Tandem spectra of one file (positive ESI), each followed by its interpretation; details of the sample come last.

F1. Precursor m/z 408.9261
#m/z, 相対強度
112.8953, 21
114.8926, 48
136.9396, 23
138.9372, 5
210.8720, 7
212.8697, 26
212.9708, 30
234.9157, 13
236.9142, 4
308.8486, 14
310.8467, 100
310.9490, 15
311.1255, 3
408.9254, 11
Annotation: Reads as inorganic or metal-containing ion. RT 25 s.

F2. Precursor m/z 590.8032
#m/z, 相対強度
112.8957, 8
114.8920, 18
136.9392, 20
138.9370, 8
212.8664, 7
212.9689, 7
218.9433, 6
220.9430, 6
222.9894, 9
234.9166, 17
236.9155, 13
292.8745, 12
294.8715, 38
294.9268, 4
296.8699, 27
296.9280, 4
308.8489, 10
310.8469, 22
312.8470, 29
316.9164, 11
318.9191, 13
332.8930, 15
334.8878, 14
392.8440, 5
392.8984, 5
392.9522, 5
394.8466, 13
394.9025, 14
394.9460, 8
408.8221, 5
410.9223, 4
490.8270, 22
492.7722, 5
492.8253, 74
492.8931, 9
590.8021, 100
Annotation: Reads as inorganic or metal-containing ion. RT 25 s.

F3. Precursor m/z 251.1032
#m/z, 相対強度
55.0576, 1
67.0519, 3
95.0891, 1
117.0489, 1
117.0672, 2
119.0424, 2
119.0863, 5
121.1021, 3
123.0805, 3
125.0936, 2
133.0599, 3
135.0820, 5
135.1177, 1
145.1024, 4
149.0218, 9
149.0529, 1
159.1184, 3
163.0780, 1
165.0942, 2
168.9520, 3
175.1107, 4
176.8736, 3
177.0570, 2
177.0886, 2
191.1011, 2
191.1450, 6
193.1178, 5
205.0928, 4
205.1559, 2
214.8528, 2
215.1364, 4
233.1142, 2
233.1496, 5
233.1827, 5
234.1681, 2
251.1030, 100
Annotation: Fragments with one fitting formula: 123.0805 C8H11O+, 119.0863 C9H11+. RT 32 s.

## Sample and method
Method: QTOF positive mode
Run type: pooled QC
Project: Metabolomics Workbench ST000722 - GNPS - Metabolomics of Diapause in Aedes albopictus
